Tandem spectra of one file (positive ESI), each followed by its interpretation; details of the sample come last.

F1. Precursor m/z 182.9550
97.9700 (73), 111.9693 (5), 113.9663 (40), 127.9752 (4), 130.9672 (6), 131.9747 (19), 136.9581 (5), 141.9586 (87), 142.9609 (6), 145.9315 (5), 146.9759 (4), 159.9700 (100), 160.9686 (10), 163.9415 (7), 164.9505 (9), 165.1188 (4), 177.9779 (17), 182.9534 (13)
Likely inorganic or metal-containing ion. (p = 0.80). It comes off at 0.7 min.

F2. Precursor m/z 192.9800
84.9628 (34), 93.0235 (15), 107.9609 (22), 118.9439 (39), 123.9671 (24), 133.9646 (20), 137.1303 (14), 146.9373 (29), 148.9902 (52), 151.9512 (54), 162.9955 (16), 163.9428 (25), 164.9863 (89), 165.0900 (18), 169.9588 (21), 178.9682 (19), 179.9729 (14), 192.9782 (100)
Likely inorganic or metal-containing ion. (p = 0.65). It comes off at 0.7 min.

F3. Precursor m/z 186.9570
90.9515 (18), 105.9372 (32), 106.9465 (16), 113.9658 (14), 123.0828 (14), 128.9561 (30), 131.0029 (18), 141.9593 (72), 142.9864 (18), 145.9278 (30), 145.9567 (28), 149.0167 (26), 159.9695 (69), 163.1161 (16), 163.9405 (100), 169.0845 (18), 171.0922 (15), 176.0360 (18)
Likely inorganic or metal-containing ion. (p = 0.65). It comes off at 0.7 min.

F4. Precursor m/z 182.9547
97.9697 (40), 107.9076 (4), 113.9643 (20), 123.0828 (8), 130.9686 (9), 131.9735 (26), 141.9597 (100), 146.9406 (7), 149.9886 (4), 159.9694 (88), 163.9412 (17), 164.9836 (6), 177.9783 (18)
Likely inorganic or metal-containing ion. (p = 0.80). It comes off at 0.7 min.

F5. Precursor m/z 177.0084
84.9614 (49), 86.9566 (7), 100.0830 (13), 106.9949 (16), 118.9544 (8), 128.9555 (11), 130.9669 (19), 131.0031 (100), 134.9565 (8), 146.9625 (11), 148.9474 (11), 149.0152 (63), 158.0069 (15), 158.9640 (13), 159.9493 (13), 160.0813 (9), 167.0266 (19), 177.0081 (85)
Reads as iron adduct ion (FeC4H11NO3+). (p = 0.80). It comes off at 0.7 min.

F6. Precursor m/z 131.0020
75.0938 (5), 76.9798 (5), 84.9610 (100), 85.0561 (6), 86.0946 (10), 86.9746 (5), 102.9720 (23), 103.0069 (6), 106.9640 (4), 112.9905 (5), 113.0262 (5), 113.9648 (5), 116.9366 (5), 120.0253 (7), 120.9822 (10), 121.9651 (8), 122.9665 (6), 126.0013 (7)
Likely inorganic or metal-containing ion. (p = 0.80). It comes off at 0.7 min.

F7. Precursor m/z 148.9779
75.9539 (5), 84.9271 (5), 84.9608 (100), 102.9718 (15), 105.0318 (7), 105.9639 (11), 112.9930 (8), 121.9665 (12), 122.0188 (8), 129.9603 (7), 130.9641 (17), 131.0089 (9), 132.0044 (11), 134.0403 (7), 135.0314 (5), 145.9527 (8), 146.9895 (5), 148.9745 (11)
Likely inorganic or metal-containing ion. (p = 0.65). It comes off at 0.7 min.

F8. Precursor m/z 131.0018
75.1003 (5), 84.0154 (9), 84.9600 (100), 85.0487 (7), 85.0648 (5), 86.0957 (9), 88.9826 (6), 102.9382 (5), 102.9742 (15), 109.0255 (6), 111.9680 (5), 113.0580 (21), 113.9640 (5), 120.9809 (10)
Likely inorganic or metal-containing ion. This scan alone may not settle the call. (p = 0.78). It comes off at 0.7 min.

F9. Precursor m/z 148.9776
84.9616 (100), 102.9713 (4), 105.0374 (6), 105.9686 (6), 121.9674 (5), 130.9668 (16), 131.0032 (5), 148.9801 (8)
Reads as iron adduct ion (FeC2H7NO3+). (p = 0.96). It comes off at 0.7 min.

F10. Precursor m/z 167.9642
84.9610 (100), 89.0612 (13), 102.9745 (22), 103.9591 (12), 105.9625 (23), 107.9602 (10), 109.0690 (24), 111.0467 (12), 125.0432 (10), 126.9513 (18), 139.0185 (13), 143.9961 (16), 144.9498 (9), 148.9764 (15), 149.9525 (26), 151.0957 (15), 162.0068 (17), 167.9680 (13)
Not annotated. It comes off at 0.7 min.

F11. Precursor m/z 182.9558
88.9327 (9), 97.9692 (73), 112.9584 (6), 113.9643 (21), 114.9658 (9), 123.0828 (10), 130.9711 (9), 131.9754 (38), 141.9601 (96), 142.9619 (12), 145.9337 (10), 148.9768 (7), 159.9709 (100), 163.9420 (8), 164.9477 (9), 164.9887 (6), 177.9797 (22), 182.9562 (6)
Likely inorganic or metal-containing ion. (p = 0.80). It comes off at 0.7 min.

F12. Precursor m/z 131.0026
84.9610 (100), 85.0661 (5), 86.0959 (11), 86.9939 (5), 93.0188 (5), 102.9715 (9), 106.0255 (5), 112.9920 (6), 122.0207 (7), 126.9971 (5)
Likely inorganic or metal-containing ion. (p = 0.80). It comes off at 0.8 min.

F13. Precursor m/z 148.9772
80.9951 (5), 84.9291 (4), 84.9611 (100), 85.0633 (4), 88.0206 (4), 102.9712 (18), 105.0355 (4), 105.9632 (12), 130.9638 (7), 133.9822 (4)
Reads as iron adduct ion (FeC2H7NO3+). This scan alone may not settle the call. (p = 0.94). It comes off at 0.8 min.

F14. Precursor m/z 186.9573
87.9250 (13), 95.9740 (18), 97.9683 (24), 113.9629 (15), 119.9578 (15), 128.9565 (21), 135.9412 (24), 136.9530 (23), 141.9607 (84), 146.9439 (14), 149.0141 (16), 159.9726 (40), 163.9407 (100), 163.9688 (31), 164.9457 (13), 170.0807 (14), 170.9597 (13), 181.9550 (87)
Likely inorganic or metal-containing ion. (p = 0.65). It comes off at 0.8 min.

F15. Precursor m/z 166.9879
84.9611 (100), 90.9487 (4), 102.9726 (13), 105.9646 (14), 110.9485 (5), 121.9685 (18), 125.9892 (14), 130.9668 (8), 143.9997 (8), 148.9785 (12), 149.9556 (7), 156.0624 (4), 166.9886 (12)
Likely inorganic or metal-containing ion. (p = 0.80). It comes off at 0.8 min.

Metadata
Organism: Mus musculus
Instrument: maXis 4G
Preparation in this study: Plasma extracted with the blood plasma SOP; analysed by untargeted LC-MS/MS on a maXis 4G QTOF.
Group: germ-free mouse
Dataset: Nobel twin study blood plasma
Accession: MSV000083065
